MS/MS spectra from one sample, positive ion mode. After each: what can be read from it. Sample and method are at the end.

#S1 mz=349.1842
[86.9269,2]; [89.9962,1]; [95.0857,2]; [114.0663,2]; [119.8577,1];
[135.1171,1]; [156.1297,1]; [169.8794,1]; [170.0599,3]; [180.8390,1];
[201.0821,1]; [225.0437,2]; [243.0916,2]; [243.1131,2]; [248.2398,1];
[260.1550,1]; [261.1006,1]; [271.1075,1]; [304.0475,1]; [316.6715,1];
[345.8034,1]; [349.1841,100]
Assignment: Tentative composition C14H30NaO8+. This ion alone may not settle the call. Collision energy 40.

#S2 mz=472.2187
[81.9584,2]; [85.0286,4]; [94.1029,3]; [110.0006,1]; [111.0011,3];
[120.1272,1]; [141.0182,5] C6H5O4+; [158.8164,3]; [165.0911,100] C10H13O2+; [221.8792,1];
[235.8551,3]; [258.2889,3]; [261.1489,3]; [297.0130,3]; [306.1983,3];
[316.9224,3]; [402.3236,2]; [437.3650,2]; [470.5629,2]
Assignment: Tentative composition C22H34NO10+. This scan alone may not settle the call. Collision energy 40.
Chance of each structure for C22H30O10 [M+NH4]+: alpha-CEHC glucuronide, Cc1c(C)c2c(c(C)c1OC1OC(C(=O)O)C(O)C(O)C1O)CCC(C)(CCC(=O)O)O2 (11%); none of these (89%)

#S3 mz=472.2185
[54.8930,4]; [65.0069,5]; [87.0763,5]; [104.1285,6]; [136.8296,5];
[165.0911,100] C10H13O2+; [252.8743,5]; [268.0939,5]; [272.1052,3]; [296.1251,5]
Assignment: Tentative composition C22H34NO10+. This scan alone may not settle the call. Collision energy 40.
Chance of each structure for C22H30O10 [M+NH4]+: alpha-CEHC glucuronide, Cc1c(C)c2c(c(C)c1OC1OC(C(=O)O)C(O)C(O)C1O)CCC(C)(CCC(=O)O)O2 (11%); none of these (89%)

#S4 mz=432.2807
[67.9679,4]; [87.0443,7] C4H7O2+; [89.0600,100] C4H9O2+; [98.9844,7]; [113.9958,5];
[133.0861,24] C6H13O3+; [170.0601,15] C11H8NO+; [172.9481,6]; [228.0342,6]; [256.0981,7];
[283.0399,7]; [301.0494,6]; [368.7988,6]; [387.0653,6]; [389.6512,5]
Assignment: Tentative composition C18H42NO10+. This scan alone may not settle the call. Collision energy 40.

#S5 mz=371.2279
[69.9867,4]; [73.0469,5]; [84.9597,5]; [89.0600,100] C4H9O2+; [91.0575,7];
[101.0599,6] C5H9O2+; [105.0703,4]; [111.0441,4] C6H7O2+; [131.0870,3]; [133.0859,14] C6H13O3+;
[134.1097,4]; [135.0557,4]; [161.0602,5] C10H9O2+; [189.0552,4]; [285.0110,4];
[289.1562,4]; [291.3453,4]; [316.2924,4]; [331.9112,3]
Assignment: Tentatively Octaethylene glycol, OCCOCCOCCOCCOCCOCCOCCOCCO (C16H34O9, [M+H]+). Class: Organooxygen compounds. Collision energy 40.
Chance of each structure for C16H34O9 [M+H]+: Octaethylene glycol, OCCOCCOCCOCCOCCOCCOCCOCCO (63%); none of these (37%)

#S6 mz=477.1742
[85.0284,4] C4H5O2+; [89.0595,5] C4H9O2+; [97.0651,1]; [110.0715,2]; [112.9751,2];
[119.1071,1]; [137.8623,2]; [162.1128,3]; [165.9914,3]; [176.2104,2];
[180.1022,8]; [194.8136,2]; [202.0727,1]; [203.9875,2]; [221.0804,3];
[230.9759,2]; [240.7691,2]; [252.8434,2]; [283.0633,4]; [288.7404,2];
[301.1416,100] C16H22NaO4+ loss of C6H8O6; [302.2339,2]; [312.8033,2]; [316.3023,2]; [328.2621,2];
[405.9592,2]; [422.2800,2]
Assignment: C22H30NaO10+; most likely C22H30O10 as [M+Na]+. No structure assigned. This scan alone may not settle the call. Collision energy 40.

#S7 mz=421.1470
[69.0725,4]; [76.0550,3]; [85.0284,8] C4H5O2+; [95.0126,3]; [121.0762,21];
[178.2275,14]; [183.1557,3]; [197.0602,3]; [230.1050,5]; [232.9285,5];
[245.0630,23] C8H14NaO7+ loss of C11H12O2; [245.0808,6] C14H13O4+ loss of C5H13NaO5; [245.1147,100] C13H18NaO3+ loss of C6H8O6; [245.1284,60]; [246.0560,2];
[263.1906,4]; [354.8084,3]; [362.2363,3]
Assignment: C19H26NaO9+; most likely C19H26O9 as [M+Na]+. No structure assigned. This scan alone may not settle the call. Collision energy 40.

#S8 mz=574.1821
[65.0586,2]; [73.0284,2]; [85.0284,3]; [88.9693,1]; [107.0351,4];
[113.9128,1]; [116.1531,2]; [117.1113,1]; [134.0463,39] C5H4N5+; [135.0302,3];
[140.0279,3]; [147.0287,2]; [149.9991,2]; [152.0568,7] C5H6N5O+; [165.0230,19] C6H5N4S+;
[167.0259,4]; [170.2022,2]; [181.0542,4]; [182.0496,100] C6H8N5S+; [190.0305,2];
[194.0500,4] C7H8N5S+; [200.0929,2]; [205.0543,5] C9H9N4S+; [216.0467,5] C3H10N3O8+; [218.0497,2];
[231.0695,9]; [248.0971,2]; [252.7431,2]; [338.1782,2]; [410.3008,2];
[495.1281,2]; [523.8259,2]
Assignment: Tentative composition C22H32N5O11S+. Collision energy 80.

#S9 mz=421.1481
[85.0285,3]; [95.0014,2]; [103.1205,3]; [119.0105,4]; [140.1757,2];
[147.0108,2]; [159.1235,2]; [185.9462,2]; [245.0638,9] C8H14NaO7+ loss of C11H12O2; [245.0808,7] C14H13O4+ loss of C5H13NaO5;
[245.1152,100] C13H18NaO3+ loss of C6H8O6; [263.0604,6]; [301.8798,2]; [363.0960,3]; [403.1373,4];
[419.2852,2]
Assignment: C19H26NaO9+; most likely C19H26O9 as [M+Na]+. No structure assigned. Collision energy 40.

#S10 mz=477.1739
[57.8926,4]; [87.0586,4]; [89.0598,13] C4H9O2+; [94.0097,2]; [133.0861,6] C6H13O3+;
[133.9035,2]; [247.9346,3]; [301.1415,100] C16H22NaO4+ loss of C6H8O6; [359.2087,5]; [408.8048,4];
[423.4838,4]; [428.4362,5]
Assignment: Tentative composition C22H30NaO10+. This scan alone may not settle the call. Collision energy 40.

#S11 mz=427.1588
[87.0443,3]; [111.9163,3]; [133.0231,5]; [140.8161,5]; [145.1010,5] C11H13+;
[233.1159,7] C12H18NaO3+ loss of C6H10O7; [234.1127,5]; [251.1256,100] C12H20NaO4+ loss of C6H8O6; [252.1234,11]; [257.0520,7];
[269.1063,5]; [269.1237,7] C10H21O8+ loss of C8H7NaO2; [275.0630,8]; [307.9790,4]; [345.0344,4];
[359.9816,5]; [365.9888,5]; [406.2985,5]
Assignment: C18H28NaO10+; most likely C18H28O10 as [M+Na]+. No structure assigned. This scan alone may not settle the call. Collision energy 40.

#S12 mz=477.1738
[63.9390,3]; [89.0599,9] C4H9O2+; [96.0190,4]; [99.9192,2]; [133.0862,5] C6H13O3+;
[178.2278,4]; [180.1023,6]; [297.0448,4]; [301.1415,100] C16H22NaO4+ loss of C6H8O6; [315.0553,4];
[396.7313,4]
Assignment: C22H30NaO10+; most likely C22H30O10 as [M+Na]+. No structure assigned. Collision energy 40.

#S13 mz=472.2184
[83.0044,2]; [85.0284,3]; [137.0960,3]; [141.0183,5] C6H5O4+; [143.8152,2];
[165.0911,100] C10H13O2+; [257.9713,3]; [309.3679,2]; [330.9337,3]; [375.4152,2]
Assignment: Tentative composition C22H34NO10+. Collision energy 50.

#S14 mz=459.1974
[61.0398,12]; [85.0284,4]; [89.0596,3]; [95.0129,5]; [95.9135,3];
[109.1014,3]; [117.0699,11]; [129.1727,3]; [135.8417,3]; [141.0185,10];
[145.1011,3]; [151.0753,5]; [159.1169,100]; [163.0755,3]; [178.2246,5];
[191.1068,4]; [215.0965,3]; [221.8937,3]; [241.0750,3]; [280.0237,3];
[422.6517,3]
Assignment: Tentative formulas, best first: C20H31N2O10+ (72% of fragment height). Low-mass fragments fit 159.1169 C12H15+, 141.0185 C6H5O4+, 117.0699 C9H9+. Collision energy 50.

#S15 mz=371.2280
[61.9713,4]; [70.0651,6]; [87.0443,5] C4H7O2+; [89.0599,100] C4H9O2+ from *CCOCCO; [111.0440,7] C6H7O2+;
[119.0371,3]; [133.0859,17] C6H13O3+ from *CCOCCOCCO; [133.1009,6] C10H13+; [149.1324,7] C11H17+; [159.1173,6] C12H15+;
[195.0654,10] C10H11O4+ loss of C6H24O5; [195.8152,6]; [196.0973,6]; [238.7772,3]; [247.0257,5];
[266.2159,5]; [293.0926,7]; [327.9020,5]
Assignment: [M+H]+ of C16H34O9, probably Octaethylene glycol, OCCOCCOCCOCCOCCOCCOCCOCCO. Class: Organooxygen compounds. Collision energy 40.
Chance of each structure for C16H34O9 [M+H]+: Octaethylene glycol, OCCOCCOCCOCCOCCOCCOCCOCCO (75%); none of these (25%)

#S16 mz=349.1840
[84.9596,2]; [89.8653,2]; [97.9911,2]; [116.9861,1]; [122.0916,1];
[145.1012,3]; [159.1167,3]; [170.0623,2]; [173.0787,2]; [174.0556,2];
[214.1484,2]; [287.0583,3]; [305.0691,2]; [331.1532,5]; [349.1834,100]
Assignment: The ion is C14H30NaO8+. This ion alone may not settle the call. Collision energy 40.

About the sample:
Species named by the depositors: Homo sapiens
Study: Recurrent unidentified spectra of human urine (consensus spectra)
